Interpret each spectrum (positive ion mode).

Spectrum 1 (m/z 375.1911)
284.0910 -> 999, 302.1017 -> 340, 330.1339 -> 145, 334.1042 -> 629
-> Best ion formula, uncertain: C20H27N2O5+. Some main peaks are unassigned, so the spectrum may be mixed. Observed at 5.1 min.

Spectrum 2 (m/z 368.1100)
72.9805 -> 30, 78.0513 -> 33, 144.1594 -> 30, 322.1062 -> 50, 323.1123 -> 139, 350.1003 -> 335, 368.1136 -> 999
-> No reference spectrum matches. No formula scored well. Neutral losses: H2O to 350.1003, CH2O2 to 322.1062. Observed at 5.2 min.

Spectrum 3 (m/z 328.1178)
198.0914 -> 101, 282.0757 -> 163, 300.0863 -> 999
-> Ion C18H18NO5+, likely [M+H]+ of C18H17NO5; structure open. Observed at 5.0 min.

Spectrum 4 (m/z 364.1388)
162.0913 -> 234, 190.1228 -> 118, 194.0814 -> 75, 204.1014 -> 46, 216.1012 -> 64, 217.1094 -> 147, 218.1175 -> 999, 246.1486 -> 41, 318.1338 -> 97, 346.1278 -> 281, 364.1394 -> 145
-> Peaks explained: 218.1175 C13H16NO2+, 162.0913 C10H12NO+. Ion C18H22NO7+, likely [M+H]+ of C18H21NO7; structure open. Observed at 4.9 min.

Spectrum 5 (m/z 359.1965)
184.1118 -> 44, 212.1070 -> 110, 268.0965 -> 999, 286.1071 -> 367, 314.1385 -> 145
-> Assigned ions: 314.1385 C18H20NO4+, 212.1070 C14H14NO+, 184.1118 C13H14N+. Best ion formula, uncertain: C20H27N2O4+. Some main peaks are unassigned, so the spectrum may be mixed. Observed at 5.9 min.

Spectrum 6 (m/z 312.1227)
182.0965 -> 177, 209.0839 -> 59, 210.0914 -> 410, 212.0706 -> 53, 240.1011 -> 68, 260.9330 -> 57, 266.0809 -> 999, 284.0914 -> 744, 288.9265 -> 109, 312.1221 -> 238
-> Fragments: 212.0706 C13H10NO2+, 210.0914 C14H12NO+, 182.0965 C13H12N+. Ion C18H18NO4+, likely [M+H]+ of C18H17NO4; structure open. Observed at 5.8 min.

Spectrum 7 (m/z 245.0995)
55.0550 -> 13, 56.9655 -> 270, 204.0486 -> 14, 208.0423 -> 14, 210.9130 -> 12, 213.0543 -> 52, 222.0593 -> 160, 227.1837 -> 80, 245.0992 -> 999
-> Best ion formula, uncertain: C9H18NaO6+. Another ion of the same compound would help confirm this. Observed at 5.0 min.

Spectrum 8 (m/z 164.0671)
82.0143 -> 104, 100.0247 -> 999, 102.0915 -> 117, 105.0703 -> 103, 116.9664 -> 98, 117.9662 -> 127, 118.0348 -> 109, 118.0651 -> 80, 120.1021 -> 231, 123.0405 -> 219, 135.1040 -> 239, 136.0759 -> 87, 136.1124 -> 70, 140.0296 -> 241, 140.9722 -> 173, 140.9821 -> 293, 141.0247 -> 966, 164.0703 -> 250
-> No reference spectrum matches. No formula scored well. Small ions: 105.0703 C8H9+. Observed at 5.7 min.

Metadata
Mass spectrometer: Q Exactive
Preparation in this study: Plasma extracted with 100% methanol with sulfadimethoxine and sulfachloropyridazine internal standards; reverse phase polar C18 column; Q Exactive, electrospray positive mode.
Run type: standard
Method: polar C18, positive mode, Q Exactive
Dataset: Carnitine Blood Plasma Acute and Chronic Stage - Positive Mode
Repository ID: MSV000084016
